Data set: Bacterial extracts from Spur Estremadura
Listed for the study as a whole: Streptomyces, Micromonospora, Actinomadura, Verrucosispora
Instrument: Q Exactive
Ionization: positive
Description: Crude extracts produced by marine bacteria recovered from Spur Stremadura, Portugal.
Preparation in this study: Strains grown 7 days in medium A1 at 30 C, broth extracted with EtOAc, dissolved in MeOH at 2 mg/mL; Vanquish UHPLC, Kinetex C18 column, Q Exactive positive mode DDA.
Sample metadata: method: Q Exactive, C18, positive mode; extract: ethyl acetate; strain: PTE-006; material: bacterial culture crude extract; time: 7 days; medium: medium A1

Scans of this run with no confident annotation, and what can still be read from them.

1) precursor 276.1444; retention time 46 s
strong (>30%): 87.0445 [C4H7O2+]
medium (5-30%): 216.1229 [C10H18NO4+ (loss of C2H4O2)] 276.1440 [C12H22NO6+ (precursor)]
weak (<5%): 85.0765 130.0862
Interpretation: [M+H]+ of C12H21NO6, probably 2-[bis(2-acetyloxyethyl)amino]ethyl acetate, CC(=O)OCCN(CCOC(C)=O)CCOC(C)=O. Class: Carboxylic acids and derivatives.
Ranked candidates for C12H21NO6 [M+H]+: 2-[bis(2-acetyloxyethyl)amino]ethyl acetate, CC(=O)OCCN(CCOC(C)=O)CCOC(C)=O, p=76%; something else, p=24%

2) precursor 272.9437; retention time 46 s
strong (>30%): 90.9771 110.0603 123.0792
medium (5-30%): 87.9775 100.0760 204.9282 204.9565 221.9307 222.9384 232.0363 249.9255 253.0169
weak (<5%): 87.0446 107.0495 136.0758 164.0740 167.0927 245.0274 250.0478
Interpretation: Reads as inorganic or metal-containing ion. A better scan would help confirm this.

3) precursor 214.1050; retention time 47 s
strong (>30%): 132.1018 [C6H14NO2+ (loss of C2H3NaO2)] 214.1047 [C8H17NNaO4+ (precursor)]
medium (5-30%): 128.9508
weak (<5%): 105.9350 114.0916 146.9612 149.9608 172.9769
Interpretation: Best ion formula, uncertain: C8H17NNaO4+.
Ranked candidates for C8H17NO4 [M+Na]+: 2-[bis(2-hydroxyethyl)amino]ethyl acetate, CC(=O)OCCN(CCO)CCO, p=49%; something else, p=51%

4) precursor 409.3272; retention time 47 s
strong (>30%): 160.1330 [C8H18NO2+] 218.1748 [C11H24NO3+] 409.3267 [C20H45N2O6+ (precursor)]
medium (5-30%): 84.0812 [C5H10N+] 142.1225 [C8H16NO+] 276.2166 [C14H30NO4+]
weak (<5%): 98.0968 102.0916
Interpretation: C20H45N2O6+; most likely C20H44N2O6 as [M+H]+. No structure assigned.
Ranked candidates for C20H44N2O6 [M+H]+: CC(O)COC(C)CN(CCN(CC(C)O)CC(C)OCC(C)O)CC(C)O (in silico), p=10%; something else, p=90%

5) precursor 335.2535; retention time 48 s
strong (>30%): 101.0601 [C5H9O2+] 144.1018 [C7H14NO2+] 160.1331 [C8H18NO2+] 202.1436 [C10H20NO3+]
medium (5-30%): 84.0813 [C5H10N+] 87.0446 [C4H7O2+] 87.9774 142.1227 [C8H16NO+] 172.0943 172.1330 [C9H18NO2+] 186.0559 188.1281 [C9H18NO3+] 289.0406 335.2536 [C16H35N2O5+ (precursor)]
weak (<5%): 102.0917 [C5H12NO+] 122.0580 128.1072 160.0975 218.1747
Interpretation: C16H35N2O5+; most likely C16H34N2O5 as [M+H]+. No structure assigned.
Ranked candidates for C16H34N2O5 [M+H]+: CC(=O)OC(C)CN(CCN(CC(C)O)CC(C)O)CC(C)O (in silico), p=15%; something else, p=85%

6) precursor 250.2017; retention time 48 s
strong (>30%): 98.0968 [C6H12N+] 116.1072 [C6H14NO+] 250.2013 [C12H28NO4+ (precursor)]
medium (5-30%): 85.0765 107.0494 [C7H7O+] 112.0759 [C6H10NO+] 120.0809 [C8H10N+] 132.1019 [C6H14NO2+] 144.0477 174.1487 [C9H20NO2+ (loss of C3H8O2)]
weak (<5%): 81.0705 87.0446 [C4H7O2+] 87.0922 100.1124 114.0917 145.0493 156.1387 158.0982 174.1131 232.0374 232.1913
Interpretation: Best ion formula, uncertain: C12H28NO4+.

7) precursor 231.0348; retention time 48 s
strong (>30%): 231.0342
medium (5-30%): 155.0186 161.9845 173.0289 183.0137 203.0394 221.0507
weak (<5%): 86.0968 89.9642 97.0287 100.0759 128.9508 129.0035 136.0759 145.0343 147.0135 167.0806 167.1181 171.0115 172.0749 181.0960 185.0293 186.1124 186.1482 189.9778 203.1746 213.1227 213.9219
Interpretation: Mass differences fit CO to 203.0394, CH2O2 to 185.0293, C3H2O3 to 145.0343.

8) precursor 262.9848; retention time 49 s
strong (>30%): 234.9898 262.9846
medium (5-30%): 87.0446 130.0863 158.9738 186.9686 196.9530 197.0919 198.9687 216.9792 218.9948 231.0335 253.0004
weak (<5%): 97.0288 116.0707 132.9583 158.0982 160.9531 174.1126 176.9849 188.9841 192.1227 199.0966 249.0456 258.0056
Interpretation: Mass differences fit CO to 234.9898, CH2O2 to 216.9792.

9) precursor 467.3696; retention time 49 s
strong (>30%): 218.1749 [C11H24NO3+] 276.2166 [C14H30NO4+] 467.3687 [C23H51N2O7+ (precursor)]
medium (5-30%): 84.0813 [C5H10N+] 142.1227 [C8H16NO+] 200.1642 [C11H22NO2+]
weak (<5%): 90.9771 124.1121 160.1329 [C8H18NO2+]
Interpretation: Best ion formula, uncertain: C23H51N2O7+.

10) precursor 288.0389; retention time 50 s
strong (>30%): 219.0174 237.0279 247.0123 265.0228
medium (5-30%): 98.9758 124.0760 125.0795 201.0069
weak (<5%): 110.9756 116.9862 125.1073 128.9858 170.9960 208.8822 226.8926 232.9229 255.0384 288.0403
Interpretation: Reads as metal adduct ion.

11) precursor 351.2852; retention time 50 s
strong (>30%): 160.1330 [C8H18NO2+] 218.1748 [C11H24NO3+] 351.2848 [C17H39N2O5+ (precursor)]
medium (5-30%): 84.0812 [C5H10N+] 142.1225 [C8H16NO+]
weak (<5%): 98.0967 102.0916 [C5H12NO+] 116.1070 192.1590 276.2165
Interpretation: [M+H]+ of C17H38N2O5; best candidate, uncertain: CC(O)COC(C)CN(CCN(CC(C)O)CC(C)O)CC(C)O.
Ranked candidates for C17H38N2O5 [M+H]+: CC(O)COC(C)CN(CCN(CC(C)O)CC(C)O)CC(C)O, p=62%; something else, p=38%

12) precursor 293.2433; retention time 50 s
strong (>30%): 160.1331 [C8H18NO2+] 293.2428 [C14H33N2O4+ (precursor)]
medium (5-30%): 84.0814 [C5H10N+] 87.0445 [C4H7O2+] 102.0917 [C5H12NO+] 118.0864 [C5H12NO2+] 142.1225 [C8H16NO+] 146.1175 [C7H16NO2+] 188.1281 192.1594 [C9H22NO3+] 218.1749 [C11H24NO3+ (loss of C3H9NO)]
weak (<5%): 98.0968 116.1072 [C6H14NO+] 128.1071 157.9658 275.2029
Interpretation: [M+H]+ of C14H32N2O4, probably Edetol, CC(O)CN(CCN(CC(C)O)CC(C)O)CC(C)O. Class: Organonitrogen compounds.
Ranked candidates for C14H32N2O4 [M+H]+: Edetol, CC(O)CN(CCN(CC(C)O)CC(C)O)CC(C)O, p=71%; CCC(O)N(CCN(C(O)CC)C(O)CC)C(O)CC, p=4%; something else, p=25%

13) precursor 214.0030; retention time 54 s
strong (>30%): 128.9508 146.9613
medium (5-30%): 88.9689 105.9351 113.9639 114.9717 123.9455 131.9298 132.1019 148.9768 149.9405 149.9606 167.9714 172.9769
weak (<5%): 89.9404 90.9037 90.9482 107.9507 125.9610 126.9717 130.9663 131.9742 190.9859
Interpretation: Reads as inorganic or metal-containing ion.

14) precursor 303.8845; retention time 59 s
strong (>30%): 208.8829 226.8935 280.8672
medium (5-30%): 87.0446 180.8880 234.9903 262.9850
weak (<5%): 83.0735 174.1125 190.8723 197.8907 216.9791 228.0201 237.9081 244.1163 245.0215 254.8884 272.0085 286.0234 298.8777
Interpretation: Reads as inorganic or metal-containing ion.

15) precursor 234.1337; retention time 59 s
strong (>30%): 87.0445 [C4H7O2+]
medium (5-30%): 174.1123 [C8H16NO3+ (loss of C2H4O2)] 234.1333 [C10H20NO5+ (precursor)]
weak (<5%): 88.0761 148.0966
Interpretation: [M+H]+ of C10H19NO5; best candidate, uncertain: 2-[2-acetyloxyethyl(2-hydroxyethyl)amino]ethyl acetate, CC(=O)OCCN(CCO)CCOC(C)=O. Class: Carboxylic acids and derivatives.
Ranked candidates for C10H19NO5 [M+H]+: 2-[2-acetyloxyethyl(2-hydroxyethyl)amino]ethyl acetate, CC(=O)OCCN(CCO)CCOC(C)=O, p=64%; something else, p=36%
